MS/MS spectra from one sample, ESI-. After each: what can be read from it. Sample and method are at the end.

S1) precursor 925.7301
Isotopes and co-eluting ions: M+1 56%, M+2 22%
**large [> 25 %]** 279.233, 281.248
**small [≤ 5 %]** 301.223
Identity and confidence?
C61H97O6-; most likely C61H98O6 as [M-H]-. No structure assigned. Class: Glycerolipids. Observed at 15.9 min. Collision energy 25.
Fragment ions: 279.233: C18H31O2-; 281.248: C18H33O2-

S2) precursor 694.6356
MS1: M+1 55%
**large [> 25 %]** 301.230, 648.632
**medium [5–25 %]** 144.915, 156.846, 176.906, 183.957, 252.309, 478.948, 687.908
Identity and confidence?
Composition C43H84NO5-; not identified further. Much of the strong signal is not assigned to this ion. Observed at 16.0 min. Collision energy 25.

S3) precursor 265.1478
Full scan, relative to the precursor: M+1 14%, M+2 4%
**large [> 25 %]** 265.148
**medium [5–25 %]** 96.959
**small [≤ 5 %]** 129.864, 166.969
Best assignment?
Best ion formula, uncertain: C12H25O4S-. Observed at 16.1 min. Collision energy 25.

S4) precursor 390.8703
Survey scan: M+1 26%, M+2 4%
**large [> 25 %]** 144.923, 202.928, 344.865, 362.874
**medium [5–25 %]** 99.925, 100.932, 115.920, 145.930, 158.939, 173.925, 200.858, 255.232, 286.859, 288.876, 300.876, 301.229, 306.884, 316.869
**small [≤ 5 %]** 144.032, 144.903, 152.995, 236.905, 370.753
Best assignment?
Likely inorganic or metal-containing ion. Observed at 16.1 min. Collision energy 25.

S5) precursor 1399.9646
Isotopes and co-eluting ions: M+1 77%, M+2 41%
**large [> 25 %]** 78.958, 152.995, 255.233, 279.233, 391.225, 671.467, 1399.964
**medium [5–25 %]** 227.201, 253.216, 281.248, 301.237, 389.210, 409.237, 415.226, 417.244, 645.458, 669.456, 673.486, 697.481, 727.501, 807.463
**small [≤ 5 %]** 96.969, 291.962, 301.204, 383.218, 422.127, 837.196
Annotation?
Tentatively the lipid CL 68:4 (C77H142O17P2, [M-H]-). Observed at 15.8 min. Collision energy 25.
Fragment ions: 96.969: H2O4P-; 152.995: C3H6O5P-; 227.201: C14H27O2-; 253.216: C16H29O2-; 255.233: C16H31O2-; 279.233: C18H31O2-; 281.248: C18H33O2-; 389.210: C19H34O6P-; 391.225: C19H36O6P-; 409.237: C26H33O4-; 415.226: C28H31O3-; 417.244: C28H33O3-; 1399.964: C77H141O17P2- precursor

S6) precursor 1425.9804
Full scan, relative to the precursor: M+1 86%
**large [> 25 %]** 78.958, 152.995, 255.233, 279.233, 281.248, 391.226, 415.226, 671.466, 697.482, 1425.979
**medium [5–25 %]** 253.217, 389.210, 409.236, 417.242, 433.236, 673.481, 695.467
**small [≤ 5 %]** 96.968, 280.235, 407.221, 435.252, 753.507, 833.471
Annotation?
Best ion formula, uncertain: C79H143O17P2-. Class: Glycerophospholipids. Observed at 15.8 min. Collision energy 25.
Fragment ions: 152.995: C3H6O5P-; 253.217: C16H29O2-; 255.233: C16H31O2-; 279.233: C18H31O2-; 281.248: C18H33O2-; 389.210: C19H34O6P-; 391.226: C19H36O6P-; 409.236: C19H38O7P-; 415.226: C21H36O6P-; 417.242: C21H38O6P-; 433.236: C21H38O7P-; 1425.979: C79H143O17P2- precursor

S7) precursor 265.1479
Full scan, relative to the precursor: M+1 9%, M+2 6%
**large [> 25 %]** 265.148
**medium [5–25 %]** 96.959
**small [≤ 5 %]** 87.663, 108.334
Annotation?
[M-H]- of C12H26O4S; a weak lead is Dodecyl sulfate, CCCCCCCCCCCCOS(=O)(=O)O or something close to it. Class: Organic sulfuric acids and derivatives. A better scan would help confirm this. Observed at 15.8 min. Collision energy 25.
Ranked candidates for C12H26O4S [M-H]-: Dodecyl sulfate, CCCCCCCCCCCCOS(=O)(=O)O: 0.53; other: 0.47
Fragment ions: 96.959: HO4S-; 265.148: C12H25O4S- precursor

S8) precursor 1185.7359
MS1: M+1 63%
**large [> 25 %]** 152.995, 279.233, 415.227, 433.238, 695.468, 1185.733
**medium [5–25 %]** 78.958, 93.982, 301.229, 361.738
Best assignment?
C63H111O16P2-; most likely C63H112O16P2 as [M-H]-. No structure assigned. Class: Glycerophospholipids. Observed at 16.1 min. Collision energy 25.
Ranked candidates for C63H112O16P2 [M-H]-: CCCCCC=CCC=CCCCCCCCC(=O)OCC(O)COP(=O)(O)OCC(O)COP(=O)(O)OCC(COC(=O)CCCCCCCC=CCC=CCCCCC)OC(=O)CCCCCCCC=CCC=CCCCCC: 0.43; 1,2,2'-trilinoleoyl-,1'-monolysocardiolipin, CCCCCC=CCC=CCCCCCCCC(=O)OCC(COP(=O)(O)OCC(O)COP(=O)(O)OCC(CO)OC(=O)CCCCCCCC=CCC=CCCCCC)OC(=O)CCCCCCCC=CCC=CCCCCC: 0.15; other: 0.42
Fragment ions: 152.995: C3H6O5P-; 279.233: C18H31O2-; 415.227: C28H31O3-; 433.238: C28H33O4-; 1185.733: C63H111O16P2- precursor

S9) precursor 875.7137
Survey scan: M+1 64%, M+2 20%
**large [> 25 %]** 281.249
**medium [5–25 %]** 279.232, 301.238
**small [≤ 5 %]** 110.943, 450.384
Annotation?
Composition C57H95O6-; not identified further. Class: Glycerolipids. Observed at 16.0 min. Collision energy 25.
Fragment ions: 279.232: C18H31O2-; 281.249: C18H33O2-; 301.238: C17H33O4-

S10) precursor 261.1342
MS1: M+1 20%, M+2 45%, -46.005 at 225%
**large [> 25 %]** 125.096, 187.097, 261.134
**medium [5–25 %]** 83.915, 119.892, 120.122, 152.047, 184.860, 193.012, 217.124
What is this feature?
Best ion formula, uncertain: C12H21O6-. Observed at 16.1 min. Collision energy 25.
Fragment ions: 125.096: C8H13O-; 187.097: C9H15O4-; 261.134: C12H21O6- precursor

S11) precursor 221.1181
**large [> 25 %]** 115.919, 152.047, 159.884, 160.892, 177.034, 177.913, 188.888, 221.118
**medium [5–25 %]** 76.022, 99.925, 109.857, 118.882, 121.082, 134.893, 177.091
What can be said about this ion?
Best ion formula, uncertain: C13H17O3-. The spectrum may be mixed. Observed at 16.1 min. Collision energy 25.

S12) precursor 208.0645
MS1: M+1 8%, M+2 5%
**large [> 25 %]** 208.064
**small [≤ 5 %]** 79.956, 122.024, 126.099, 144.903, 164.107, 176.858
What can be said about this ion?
Best ion formula, uncertain: C7H14NO4S-. A better scan would help confirm this. Observed at 16.0 min. Collision energy 25.

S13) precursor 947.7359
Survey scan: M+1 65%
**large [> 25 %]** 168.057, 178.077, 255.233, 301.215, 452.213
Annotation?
Best ion formula, uncertain: C60H99O8-. Observed at 16.0 min. Collision energy 25.

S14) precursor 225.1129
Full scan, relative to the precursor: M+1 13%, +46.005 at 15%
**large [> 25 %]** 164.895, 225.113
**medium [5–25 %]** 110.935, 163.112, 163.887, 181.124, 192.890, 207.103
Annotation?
Best ion formula, uncertain: C12H17O4-. This spectrum alone may not be enough to confirm it. Observed at 15.9 min. Collision energy 25.

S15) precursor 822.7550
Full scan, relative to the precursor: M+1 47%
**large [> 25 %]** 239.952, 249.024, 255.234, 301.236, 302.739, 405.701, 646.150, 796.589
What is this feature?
Best ion formula, uncertain: C51H100NO6-. A better scan would help confirm this. Observed at 15.9 min. Collision energy 25.

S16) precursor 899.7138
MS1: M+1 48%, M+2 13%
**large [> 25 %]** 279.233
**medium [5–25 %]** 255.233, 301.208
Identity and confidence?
Best ion formula, uncertain: C59H95O6-. Observed at 15.8 min. Collision energy 25.
Fragment ions: 255.233: C16H31O2-; 279.233: C18H31O2-

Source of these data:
Organism: Mus musculus
Mass spectrometer: Thermo Q Exactive Plus Orbitrap
Study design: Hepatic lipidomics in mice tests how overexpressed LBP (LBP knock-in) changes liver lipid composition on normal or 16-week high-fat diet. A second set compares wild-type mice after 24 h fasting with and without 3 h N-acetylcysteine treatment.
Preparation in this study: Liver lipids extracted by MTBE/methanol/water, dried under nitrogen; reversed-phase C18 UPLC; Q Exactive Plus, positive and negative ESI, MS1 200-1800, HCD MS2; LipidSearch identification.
Genotype: wild type
Method: negative mode, reversed phase C18
Material: liver
Treatment: 24 h fasting, no NAC
Study: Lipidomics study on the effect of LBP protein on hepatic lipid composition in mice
